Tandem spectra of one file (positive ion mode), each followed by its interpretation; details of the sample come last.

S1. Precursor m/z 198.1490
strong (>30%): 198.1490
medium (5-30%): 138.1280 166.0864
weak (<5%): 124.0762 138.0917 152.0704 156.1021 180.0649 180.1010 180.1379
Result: The ion is C11H20NO2+. It comes off at 1.9 min.

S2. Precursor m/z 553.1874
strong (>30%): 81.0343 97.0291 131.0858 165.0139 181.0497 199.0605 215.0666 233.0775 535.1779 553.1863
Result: Ranked ion formulas (unconfirmed): C21H33N2O15+ (score 0.85, explains 91%). If C21H33N2O15+: peaks explained: 535.1779 C21H31N2O14+, 233.0775 C8H13N2O6+, 215.0666 C8H11N2O5+, 199.0605 C9H11O5+, 181.0497 C9H9O4+, 165.0139 C3H5N2O6+, 131.0858 C10H11+, 97.0291 C5H5O2+, 81.0343 C5H5O+. Neutral losses: H2O to 535.1779. It comes off at 3.1 min.

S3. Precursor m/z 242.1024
strong (>30%): 196.1698 210.0763 [C10H12NO4+ (loss of CH4O)]
medium (5-30%): 122.0605 [C7H8NO+] 136.0757 [C8H10NO+] 164.0704 [C9H10NO2+ (loss of C2H6O3)] 182.0813 [C9H12NO3+ (loss of C2H4O2)] 192.0656 [C10H10NO3+ (loss of CH6O2)] 196.0967 [C10H14NO3+ (loss of CH2O2)] 224.0904 224.1272
Result: Ion C11H16NO5+, likely [M+H]+ of C11H15NO5; structure open. It comes off at 3.8 min.

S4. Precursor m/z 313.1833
strong (>30%): 111.0267 [C6H7S+] 141.0370 [C7H9OS+] 157.0320 [C7H9O2S+] 295.1741 [C17H27O2S+ (loss of H2O)] 313.1840 [C17H29O3S+ (precursor)]
medium (5-30%): 81.0706 [C6H9+] 97.0112 [C5H5S+] 113.0424 [C6H9S+] 145.1013 159.0477 [C7H11O2S+]
Result: Ion formula probably C17H29O3S+. This scan alone may not settle the call. It comes off at 4.5 min.

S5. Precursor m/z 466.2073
strong (>30%): 339.1597 [C21H23O4+] 367.1536 385.1645 [C22H25O6+ (loss of CH7NO3)] 403.1753 [C22H27O7+ (loss of CH5NO2)] 413.1546 431.1681 449.1842
medium (5-30%): 325.1439 [C20H21O4+] 371.1491 [C21H23O6+ (loss of C2H9NO3)] 413.2003
Result: Ion C23H32NO9+, likely [M+NH4]+ of C23H28O9; structure open. It comes off at 5.9 min.

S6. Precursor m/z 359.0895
strong (>30%): 359.0897 [C17H20KO6+ (precursor)]
medium (5-30%): 81.0706 [C6H9+] 185.0083 [C7H5O6+] 305.1019 [C16H17O6+ (loss of CH3K)] 323.1124 324.1526 341.0789 [C17H18KO5+ (loss of H2O)]
weak (<5%): 95.0863 [C7H11+] 237.0395 [C11H9O6+] 263.0557 [C13H11O6+ (loss of C4H9K)]
Result: Ion formula probably C17H20KO6+. It comes off at 6.0 min.

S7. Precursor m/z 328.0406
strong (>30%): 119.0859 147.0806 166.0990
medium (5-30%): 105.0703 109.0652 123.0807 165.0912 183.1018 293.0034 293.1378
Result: Ranked ion formulas (unconfirmed): C14H15ClNO4S+ (score 0.40, explains 78%). Fragments with one fitting formula: 123.0807 C8H11O+, 119.0859 C9H11+, 109.0652 C7H9O+, 105.0703 C8H9+. It comes off at 6.8 min.

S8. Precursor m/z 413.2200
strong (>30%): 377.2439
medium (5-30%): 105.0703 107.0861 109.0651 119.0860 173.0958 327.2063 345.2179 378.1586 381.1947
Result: Neutral losses: CH4O to 381.1947, HCl to 377.2439. Fragments with one fitting formula: 119.0860 C9H11+, 109.0651 C7H9O+, 107.0861 C8H11+, 105.0703 C8H9+. It comes off at 7.2 min.

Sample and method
Source given for the study: environmental samples
MS platform: Q Exactive
Preparation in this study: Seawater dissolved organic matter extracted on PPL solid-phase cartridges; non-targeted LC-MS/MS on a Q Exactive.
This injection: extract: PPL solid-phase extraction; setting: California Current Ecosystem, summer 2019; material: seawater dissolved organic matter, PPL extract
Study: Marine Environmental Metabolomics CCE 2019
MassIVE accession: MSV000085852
